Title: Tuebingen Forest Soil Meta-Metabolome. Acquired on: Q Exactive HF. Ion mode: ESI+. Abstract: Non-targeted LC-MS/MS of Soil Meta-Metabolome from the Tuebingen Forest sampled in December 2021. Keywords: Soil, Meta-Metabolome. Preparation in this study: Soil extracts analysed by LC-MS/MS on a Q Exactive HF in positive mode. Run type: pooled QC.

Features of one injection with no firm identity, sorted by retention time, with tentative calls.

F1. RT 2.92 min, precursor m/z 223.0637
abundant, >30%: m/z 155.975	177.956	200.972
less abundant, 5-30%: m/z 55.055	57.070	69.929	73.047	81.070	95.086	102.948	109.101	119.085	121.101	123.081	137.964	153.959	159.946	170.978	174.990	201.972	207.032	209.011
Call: Likely chromium adduct ion: CrC6H19O5+.

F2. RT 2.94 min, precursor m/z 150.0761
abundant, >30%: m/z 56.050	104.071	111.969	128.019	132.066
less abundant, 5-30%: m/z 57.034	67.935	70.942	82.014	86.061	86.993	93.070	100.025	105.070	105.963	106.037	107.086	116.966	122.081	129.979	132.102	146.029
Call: Ion C5H12NO4+, likely [M+H]+ of C5H11NO4; structure open. Much of the strong signal is not assigned to this ion.

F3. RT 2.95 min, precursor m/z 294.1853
abundant, >30%: m/z 74.097 [C4H12N+]	217.166	249.127 [C18H17O+ (C2H7N lost)]	283.030	294.186 [C20H24NO+ precursor]
less abundant, 5-30%: m/z 57.071 [C4H9+]	58.066 [C3H8N+]	59.050 [C3H7O+]	80.948	81.070 [C6H9+]	83.086 [C6H11+]	84.081 [C5H10N+]	90.977	91.054 [C7H7+]	105.070 [C8H9+]	107.049 [C7H7O+]	121.064 [C8H9O+]	225.042	234.103	244.885	250.130	266.999
Call: Ion C20H24NO+, likely [M+H]+ of C20H23NO; structure open.
Ranked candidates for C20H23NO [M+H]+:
dexnafenodone, CN(C)CCC1(c2ccccc2)CCc2ccccc2C1=O 24%
CN(C)CCC=C1c2ccccc2CCc2cc(O)ccc21 8%
CN(C)CCCC=C1c2ccccc2COc2ccccc21 (in silico) 3%
other 65%

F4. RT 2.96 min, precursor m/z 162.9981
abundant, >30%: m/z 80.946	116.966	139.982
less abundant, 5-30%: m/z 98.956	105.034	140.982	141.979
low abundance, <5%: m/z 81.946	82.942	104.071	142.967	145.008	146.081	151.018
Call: Reads as inorganic or metal-containing ion.

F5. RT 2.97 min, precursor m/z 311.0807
abundant, >30%: m/z 108.045 [C6H6NO+]	156.011 [C6H6NO2S+ (piece *S(=O)(=O)c1ccc(N)cc1)]	156.077 [C6H10N3O2+ (piece *Nc1cc(OC)nc(OC)n1)]	311.080 [C12H15N4O4S+ precursor]
less abundant, 5-30%: m/z 68.050 [C4H6N+]	74.097	92.050 [C6H6N+ (piece *c1ccc(N)cc1)]	154.061 [C6H8N3O2+ (piece *Nc1cc(OC)nc(OC)n1)]	155.069	157.015	157.081	218.023 [C6H8N3O4S+ (piece *S(=O)(=O)Nc1cc(OC)nc(OC)n1)]	230.080	245.103 [C12H13N4O2+ (H2O2S lost)]
low abundance, <5%: m/z 109.048	110.060	127.050 [C5H7N2O2+]	158.007	173.058	246.105
Call: [M+H]+ of C12H14N4O4S, probably Sulfadimethoxine, COc1cc(NS(=O)(=O)c2ccc(N)cc2)nc(OC)n1.
Ranked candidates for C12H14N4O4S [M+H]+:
Sulfadimethoxine, COc1cc(NS(=O)(=O)c2ccc(N)cc2)nc(OC)n1 79%
sulphamoprine, COc1cc(OC)nc(NS(=O)(=O)c2ccc(N)cc2)n1 9%
Sulfadoxine, COc1ncnc(NS(=O)(=O)c2ccc(N)cc2)c1OC 5%
other 7%

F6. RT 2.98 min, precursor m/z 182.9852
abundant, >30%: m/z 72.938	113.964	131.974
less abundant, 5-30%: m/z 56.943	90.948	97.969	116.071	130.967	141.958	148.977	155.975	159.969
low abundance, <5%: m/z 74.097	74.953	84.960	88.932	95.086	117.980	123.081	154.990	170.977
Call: Reads as inorganic or metal-containing ion.

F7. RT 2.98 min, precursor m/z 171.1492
abundant, >30%: m/z 57.034 [C3H5O+]	72.045 [C3H6NO+ (C6H13N lost)]	89.071 [C3H9N2O+ (C6H10 lost)]	146.081	148.977	149.940	171.149 [C9H19N2O+ precursor]
less abundant, 5-30%: m/z 55.055 [C4H7+]	56.050 [C3H6N+]	68.050 [C4H6N+]	83.086 [C6H11+ (C3H8N2O lost)]	86.061 [C4H8NO+ (C5H11N lost)]	87.045	89.940	90.904	105.055	122.019	130.967	131.930	132.065	132.081	150.014
Call: Ion C9H19N2O+, likely [M+H]+ of C9H18N2O; structure open.

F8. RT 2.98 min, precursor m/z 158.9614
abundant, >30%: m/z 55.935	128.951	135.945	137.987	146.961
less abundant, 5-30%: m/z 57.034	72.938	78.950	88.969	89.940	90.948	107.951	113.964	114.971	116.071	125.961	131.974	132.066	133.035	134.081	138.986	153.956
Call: Reads as inorganic or metal-containing ion.

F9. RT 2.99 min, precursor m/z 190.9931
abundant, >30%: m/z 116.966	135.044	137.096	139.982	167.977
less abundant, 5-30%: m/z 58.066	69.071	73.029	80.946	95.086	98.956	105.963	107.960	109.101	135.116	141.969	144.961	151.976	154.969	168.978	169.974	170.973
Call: Reads as inorganic or metal-containing ion.

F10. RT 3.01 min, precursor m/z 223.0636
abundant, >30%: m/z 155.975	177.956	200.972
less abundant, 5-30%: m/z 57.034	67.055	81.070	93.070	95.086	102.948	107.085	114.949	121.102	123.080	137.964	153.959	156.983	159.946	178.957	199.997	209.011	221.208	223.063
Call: Likely chromium adduct ion: CrC6H19O5+.

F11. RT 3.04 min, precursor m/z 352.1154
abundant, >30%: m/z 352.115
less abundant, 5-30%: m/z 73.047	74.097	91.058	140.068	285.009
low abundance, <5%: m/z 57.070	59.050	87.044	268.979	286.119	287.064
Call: By mass alone: 87.044 C4H7O2+, 74.097 C4H12N+, 59.050 C3H7O+, 57.070 C4H9+.

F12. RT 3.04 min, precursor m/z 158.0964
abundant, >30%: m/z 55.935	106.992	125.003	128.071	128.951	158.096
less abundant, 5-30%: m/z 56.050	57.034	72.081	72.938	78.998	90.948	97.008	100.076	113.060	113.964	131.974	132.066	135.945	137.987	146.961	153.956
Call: Unassigned.

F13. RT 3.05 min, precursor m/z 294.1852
abundant, >30%: m/z 58.066 [C3H8N+]	84.081 [C5H10N+]	276.175 [C20H22N+ (H2O lost)]
less abundant, 5-30%: m/z 216.093	231.117 [C18H15+ (C2H9NO lost)]	249.127	277.178	294.185 [C20H24NO+ precursor]
low abundance, <5%: m/z 59.069
Call: Tentatively E-10-Hydroxyamitriptyline, CN(C)CCC=C1c2ccccc2CC(O)c2ccccc21 (C20H23NO, [M+H]+).
Ranked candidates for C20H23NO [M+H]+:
E-10-Hydroxyamitriptyline, CN(C)CCC=C1c2ccccc2CC(O)c2ccccc21 68%
CN(C)CCCC1(O)c2ccccc2C=Cc2ccccc21 7%
other 25%

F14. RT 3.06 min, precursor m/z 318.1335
abundant, >30%: m/z 272.092 [C15H14NO4+ (C2H6O lost)]	290.102 [C15H16NO5+ (C2H4 lost)]
less abundant, 5-30%: m/z 74.097 [C4H12N+]	200.107 [C13H14NO+]	219.970	228.101	244.096	273.096	291.105	318.133 [C17H20NO5+ precursor]
low abundance, <5%: m/z 57.071 [C4H9+]	128.167	166.058	172.112 [C12H14N+]	178.931	204.101	255.246	303.324
Call: Ion C17H20NO5+, likely [M+H]+ of C17H19NO5; structure open.

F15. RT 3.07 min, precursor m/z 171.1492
abundant, >30%: m/z 57.034 [C3H5O+]	72.045 [C3H6NO+ (C6H13N lost)]	89.071 [C3H9N2O+ (C6H10 lost)]	146.081	148.977	149.940	171.149 [C9H19N2O+ precursor]
less abundant, 5-30%: m/z 55.055 [C4H7+]	56.050 [C3H6N+]	68.050 [C4H6N+]	83.086 [C6H11+ (C3H8N2O lost)]	89.940	90.904	105.055	107.951	122.020	130.967	131.930	132.066	132.081	150.015	159.104
Call: Ion C9H19N2O+, likely [M+H]+ of C9H18N2O; structure open.

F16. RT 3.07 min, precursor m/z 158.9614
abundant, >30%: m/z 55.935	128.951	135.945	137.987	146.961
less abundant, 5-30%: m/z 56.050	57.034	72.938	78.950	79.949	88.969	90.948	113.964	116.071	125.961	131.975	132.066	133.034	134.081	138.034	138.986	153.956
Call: Reads as inorganic or metal-containing ion.

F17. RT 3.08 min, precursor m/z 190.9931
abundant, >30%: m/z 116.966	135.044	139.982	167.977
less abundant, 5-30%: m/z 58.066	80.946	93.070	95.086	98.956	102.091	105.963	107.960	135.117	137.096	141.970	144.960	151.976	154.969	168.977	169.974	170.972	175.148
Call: Reads as inorganic or metal-containing ion.

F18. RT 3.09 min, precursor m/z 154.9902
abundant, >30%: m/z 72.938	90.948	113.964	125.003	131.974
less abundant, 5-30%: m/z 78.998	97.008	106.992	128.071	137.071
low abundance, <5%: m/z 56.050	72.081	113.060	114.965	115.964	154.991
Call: Likely iron adduct ion: FeC4H7N2O+.

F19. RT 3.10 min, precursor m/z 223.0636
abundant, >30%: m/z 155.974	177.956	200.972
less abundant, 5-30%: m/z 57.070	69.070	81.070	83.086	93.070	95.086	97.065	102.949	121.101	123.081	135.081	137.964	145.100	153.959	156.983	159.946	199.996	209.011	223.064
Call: Likely chromium adduct ion: CrC6H19O5+.

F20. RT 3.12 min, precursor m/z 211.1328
abundant, >30%: m/z 123.081 [C8H11O+ (C4H8O2 lost)]	141.000	153.091 [C9H13O2+ (C3H6O lost)]	158.027	211.132 [C12H19O3+ precursor]
less abundant, 5-30%: m/z 53.039 [C4H5+]	57.071 [C4H9+]	69.070 [C5H9+]	71.050 [C4H7O+]	81.070 [C6H9+]	95.050 [C6H7O+]	95.086 [C7H11+]	105.045	107.086 [C8H11+]	111.044 [C6H7O2+]	124.084	125.096 [C8H13O+ (C4H6O2 lost)]	141.091 [C8H13O2+ (C4H6O lost)]	151.112 [C10H15O+ (C2H4O2 lost)]	154.094	165.127 [C11H17O+ (CH2O2 lost)]	193.122 [C12H17O2+ (H2O lost)]
Call: Ion C12H19O3+, likely [M+H]+ of C12H18O3; structure open.

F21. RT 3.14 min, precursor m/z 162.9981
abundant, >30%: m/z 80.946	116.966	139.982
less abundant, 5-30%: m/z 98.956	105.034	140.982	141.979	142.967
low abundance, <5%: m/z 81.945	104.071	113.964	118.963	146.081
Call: Reads as inorganic or metal-containing ion.

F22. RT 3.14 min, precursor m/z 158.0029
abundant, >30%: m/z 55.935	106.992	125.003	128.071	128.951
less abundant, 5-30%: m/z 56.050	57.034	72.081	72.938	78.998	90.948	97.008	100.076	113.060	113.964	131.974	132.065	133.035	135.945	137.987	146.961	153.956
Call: No annotation.
